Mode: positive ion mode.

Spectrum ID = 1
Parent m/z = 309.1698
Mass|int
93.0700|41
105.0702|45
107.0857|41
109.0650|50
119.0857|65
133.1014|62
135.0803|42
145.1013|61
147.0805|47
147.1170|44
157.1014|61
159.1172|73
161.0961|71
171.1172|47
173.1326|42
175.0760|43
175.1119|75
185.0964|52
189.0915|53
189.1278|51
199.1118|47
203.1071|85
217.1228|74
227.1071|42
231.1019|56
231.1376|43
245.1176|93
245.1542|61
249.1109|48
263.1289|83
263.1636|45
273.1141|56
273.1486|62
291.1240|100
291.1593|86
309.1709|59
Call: Neutral losses: H2O to 291.1593, 2 H2O to 273.1486, C2H6O to 263.1289, CH2O2 + H2O to 245.1542. Fragments: 291.1593 C17H23O4+, 263.1289 C15H19O4+, 245.1176 C15H17O3+, 217.1228 C14H17O2+, 203.1071 C13H15O2+, 175.1119 C12H15O+. Best ion formula, uncertain: C17H25O5+. Retention time: 7 s.

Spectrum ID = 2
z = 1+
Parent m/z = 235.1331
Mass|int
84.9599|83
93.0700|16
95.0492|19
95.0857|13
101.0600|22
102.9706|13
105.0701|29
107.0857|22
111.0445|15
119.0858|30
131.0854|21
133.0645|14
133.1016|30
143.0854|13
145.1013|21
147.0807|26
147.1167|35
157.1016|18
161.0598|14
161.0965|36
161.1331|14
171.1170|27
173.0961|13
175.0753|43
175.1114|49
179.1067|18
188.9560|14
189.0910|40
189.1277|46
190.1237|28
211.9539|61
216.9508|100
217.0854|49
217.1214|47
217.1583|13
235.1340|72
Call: Neutral losses: H2O to 217.1214, CH2O2 to 189.1277, C2H6O to 189.0910, C2H4O2 to 175.1114. Likely formula C14H18O3 ([M+H]+, ion C14H19O3+). Retention time: 32 s.

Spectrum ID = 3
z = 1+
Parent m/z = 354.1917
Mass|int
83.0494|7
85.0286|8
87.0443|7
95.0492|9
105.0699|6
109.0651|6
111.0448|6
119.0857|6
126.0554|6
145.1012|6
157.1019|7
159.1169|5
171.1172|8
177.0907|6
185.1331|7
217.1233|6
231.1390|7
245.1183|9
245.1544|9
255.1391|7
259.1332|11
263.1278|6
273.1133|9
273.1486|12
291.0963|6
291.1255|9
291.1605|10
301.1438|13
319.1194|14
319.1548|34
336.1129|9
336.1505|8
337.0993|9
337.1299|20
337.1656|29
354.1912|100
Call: Neutral losses: NH3 to 337.1656, H2O + NH3 to 319.1548, C3H9NO2 to 263.1278. Fragment formulas: 337.1656 C18H25O6+, 319.1548 C18H23O5+, 301.1438 C18H21O4+, 273.1486 C17H21O3+. Best ion formula, uncertain: C18H28NO6+. Retention time: 53 s.

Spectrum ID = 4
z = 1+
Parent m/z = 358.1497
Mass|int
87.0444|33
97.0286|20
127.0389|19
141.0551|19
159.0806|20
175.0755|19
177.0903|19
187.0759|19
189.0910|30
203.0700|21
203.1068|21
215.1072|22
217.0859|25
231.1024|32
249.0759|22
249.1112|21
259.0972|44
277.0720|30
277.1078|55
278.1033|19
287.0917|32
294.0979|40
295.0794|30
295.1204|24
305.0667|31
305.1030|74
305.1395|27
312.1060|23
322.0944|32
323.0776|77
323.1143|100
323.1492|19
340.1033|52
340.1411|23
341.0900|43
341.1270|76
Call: Main product ions: 305.1030 C16H17O6+, 294.0979 C14H16NO6+, 277.1078 C15H17O5+, 259.0972 C15H15O4+, 231.1024 C14H15O3+, 87.0444 C4H7O2+. The ion is C16H24NO8+. Retention time: 105 s.

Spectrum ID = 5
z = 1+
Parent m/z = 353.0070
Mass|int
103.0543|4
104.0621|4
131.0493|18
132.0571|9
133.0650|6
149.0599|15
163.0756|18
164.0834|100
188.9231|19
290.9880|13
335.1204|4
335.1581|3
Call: Ranked ion formulas (unconfirmed): C16H14ClO3S2+ (83% of fragment height). Retention time: 229 s.

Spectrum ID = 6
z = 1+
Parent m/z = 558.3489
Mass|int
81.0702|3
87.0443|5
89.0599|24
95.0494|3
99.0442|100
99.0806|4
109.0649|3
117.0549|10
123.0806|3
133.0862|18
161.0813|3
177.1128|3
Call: Peaks explained: 133.0862 C6H13O3+, 117.0549 C5H9O3+, 99.0806 C6H11O+, 99.0442 C5H7O2+, 89.0599 C4H9O2+, 87.0443 C4H7O2+. Likely formula C25H48O12 ([M+NH4]+, ion C25H52NO12+). Retention time: 413 s.

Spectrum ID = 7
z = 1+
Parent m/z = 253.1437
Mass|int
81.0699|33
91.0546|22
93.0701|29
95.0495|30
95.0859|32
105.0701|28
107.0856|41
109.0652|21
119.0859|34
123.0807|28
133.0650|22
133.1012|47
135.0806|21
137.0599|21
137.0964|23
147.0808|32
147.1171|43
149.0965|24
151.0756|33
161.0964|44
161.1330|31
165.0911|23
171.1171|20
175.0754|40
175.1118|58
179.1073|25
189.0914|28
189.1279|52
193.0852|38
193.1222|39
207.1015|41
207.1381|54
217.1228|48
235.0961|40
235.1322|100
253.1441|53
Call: Neutral losses: H2O to 235.1322, 2 H2O to 217.1228, CH2O2 to 207.1381, CH2O2 + H2O to 189.1279. Assigned ions: 207.1381 C13H19O2+, 189.1279 C13H17O+, 175.1118 C12H15O+. Likely formula C14H20O4 ([M+H]+, ion C14H21O4+). Retention time: 832 s.

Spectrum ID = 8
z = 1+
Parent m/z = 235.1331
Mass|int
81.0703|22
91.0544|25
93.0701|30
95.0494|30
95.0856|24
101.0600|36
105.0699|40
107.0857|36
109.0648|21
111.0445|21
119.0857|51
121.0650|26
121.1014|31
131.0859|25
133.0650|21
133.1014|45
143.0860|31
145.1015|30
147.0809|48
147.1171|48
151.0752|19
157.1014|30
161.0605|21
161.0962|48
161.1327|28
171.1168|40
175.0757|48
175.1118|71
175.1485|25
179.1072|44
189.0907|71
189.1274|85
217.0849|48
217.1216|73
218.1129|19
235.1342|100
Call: Neutral losses: H2O to 217.1216, CH2O2 to 189.1274, C2H6O to 189.0907, C2H4O2 to 175.1118. Main product ions: 189.1274 C13H17O+, 189.0907 C12H13O2+, 175.1118 C12H15O+, 119.0857 C9H11+. Likely formula C14H18O3 ([M+H]+, ion C14H19O3+). Retention time: 854 s.

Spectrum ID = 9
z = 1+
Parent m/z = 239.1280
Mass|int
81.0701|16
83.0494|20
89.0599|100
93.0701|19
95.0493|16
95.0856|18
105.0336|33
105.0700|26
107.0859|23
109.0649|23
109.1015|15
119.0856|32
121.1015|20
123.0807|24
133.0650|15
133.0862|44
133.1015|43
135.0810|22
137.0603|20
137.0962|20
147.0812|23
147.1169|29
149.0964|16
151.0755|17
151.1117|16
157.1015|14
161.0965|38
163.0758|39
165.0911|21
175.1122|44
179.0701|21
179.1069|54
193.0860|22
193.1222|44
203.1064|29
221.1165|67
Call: Neutral losses: H2O to 221.1165, CH2O2 to 193.1222, C2H4O2 to 179.1069, CH2O2 + H2O to 175.1122. By mass alone: 133.1015 C10H13+, 133.0862 C6H13O3+, 89.0599 C4H9O2+. Possible markers: 133.0862 (polyethylene glycol unit), 89.0599 (polyethylene glycol unit). Retention time: 877 s.

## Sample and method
Source given for the study: environmental samples
MS platform: Q Exactive
Study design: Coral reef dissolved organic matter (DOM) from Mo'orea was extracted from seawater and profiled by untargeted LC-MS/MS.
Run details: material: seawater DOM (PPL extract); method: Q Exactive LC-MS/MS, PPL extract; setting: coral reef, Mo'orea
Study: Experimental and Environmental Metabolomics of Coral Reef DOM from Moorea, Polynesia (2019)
